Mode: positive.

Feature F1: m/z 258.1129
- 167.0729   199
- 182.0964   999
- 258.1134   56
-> Likely formula C15H15NO3 ([M+H]+, ion C15H16NO3+). Confidence 0.85. RT 4.2 min.
Peaks: m/z 167.0729 C12H9N+•; m/z 182.0964 C13H12N+ (loss of C2H4O3); m/z 258.1134 C15H16NO3+ precursor
Chance of each structure for C15H15NO3 [M+H]+: 0.13 2-(1-phenyl-1-pyridin-2-ylethoxy)acetic acid, CC(OCC(=O)O)(c1ccccc1)c1ccccn1; 0.87 none of these

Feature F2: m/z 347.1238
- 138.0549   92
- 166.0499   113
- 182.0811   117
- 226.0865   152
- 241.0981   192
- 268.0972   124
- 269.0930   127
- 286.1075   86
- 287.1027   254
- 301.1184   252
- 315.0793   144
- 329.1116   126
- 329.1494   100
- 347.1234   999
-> Likely formula C17H18N2O6 ([M+H]+, ion C17H19N2O6+). Confidence 0.80. RT 4.1 min.
Peaks: m/z 138.0549 C7H8NO2+; m/z 166.0499 C8H8NO3+; m/z 182.0811 C9H12NO3+; m/z 226.0865 C14H12NO2+; m/z 241.0981 C14H13N2O2+; m/z 268.0972 C16H14NO3+ (loss of CH5NO3); m/z 269.0930 C15H13N2O3+ (loss of C2H6O3); m/z 286.1075 C16H16NO4+ (loss of CH3NO2); m/z 287.1027 C15H15N2O4+ (loss of C2H4O2); m/z 301.1184 C16H17N2O4+ (loss of CH2O2); m/z 347.1234 C17H19N2O6+ precursor

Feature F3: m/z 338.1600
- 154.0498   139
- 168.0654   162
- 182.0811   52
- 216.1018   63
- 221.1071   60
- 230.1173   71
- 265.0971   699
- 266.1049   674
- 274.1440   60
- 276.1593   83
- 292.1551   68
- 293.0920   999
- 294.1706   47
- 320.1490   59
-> Small ions: 168.0654 C8H10NO3+, 154.0498 C7H8NO3+. RT 4.1 min.

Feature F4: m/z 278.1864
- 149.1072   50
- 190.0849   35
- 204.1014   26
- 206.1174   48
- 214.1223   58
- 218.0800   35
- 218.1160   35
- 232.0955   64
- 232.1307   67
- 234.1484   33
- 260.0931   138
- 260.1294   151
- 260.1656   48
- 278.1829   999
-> Small ions: 149.1072 C9H13N2+. RT 4.1 min.

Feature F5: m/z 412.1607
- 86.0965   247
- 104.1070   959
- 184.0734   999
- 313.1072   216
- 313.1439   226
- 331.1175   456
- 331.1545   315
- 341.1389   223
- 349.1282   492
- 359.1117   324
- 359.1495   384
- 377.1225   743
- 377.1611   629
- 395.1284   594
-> Mass differences fit H2O + NH3 to 377.1225. Small ions: 104.1070 C5H14NO+, 86.0965 C5H12N+. Tentative formulas, best first: C19H26NO9+ (67% of fragment height). RT 4.2 min.

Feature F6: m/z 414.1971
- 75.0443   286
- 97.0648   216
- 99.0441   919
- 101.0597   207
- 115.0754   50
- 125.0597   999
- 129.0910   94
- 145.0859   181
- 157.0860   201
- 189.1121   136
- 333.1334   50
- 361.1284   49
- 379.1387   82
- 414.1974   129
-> Likely formula C16H28O11 ([M+NH4]+, ion C16H32NO11+). Confidence 0.79. RT 4.2 min.
Peaks: m/z 75.0443 C3H7O2+; m/z 97.0648 C6H9O+; m/z 99.0441 C5H7O2+; m/z 101.0597 C5H9O2+; m/z 115.0754 C6H11O2+; m/z 125.0597 C7H9O2+; m/z 129.0910 C7H13O2+; m/z 145.0859 C7H13O3+; m/z 157.0860 C8H13O3+; m/z 189.1121 C9H17O4+; m/z 414.1974 C16H32NO11+ precursor

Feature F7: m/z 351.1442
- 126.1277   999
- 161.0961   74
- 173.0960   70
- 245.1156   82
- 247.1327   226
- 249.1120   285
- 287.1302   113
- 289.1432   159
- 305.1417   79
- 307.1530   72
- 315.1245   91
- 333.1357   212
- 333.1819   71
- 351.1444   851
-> The ion is C18H23O7+. A better scan would help confirm this. RT 4.2 min.

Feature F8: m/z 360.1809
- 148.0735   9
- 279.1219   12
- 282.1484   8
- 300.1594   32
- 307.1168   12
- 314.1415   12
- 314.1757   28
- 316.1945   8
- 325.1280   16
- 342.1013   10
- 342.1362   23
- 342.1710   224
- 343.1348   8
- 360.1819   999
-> The ion is C20H26NO5+. RT 4.1 min.

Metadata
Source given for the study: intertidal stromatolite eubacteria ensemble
Instrument: Q Exactive
Sample metadata: material: pool water (dissolved organic matter); method: C18 reverse phase, positive ESI, Q Exactive; extract: methanol (100%); site: S2; setting: stromatolite barrage pool
Study: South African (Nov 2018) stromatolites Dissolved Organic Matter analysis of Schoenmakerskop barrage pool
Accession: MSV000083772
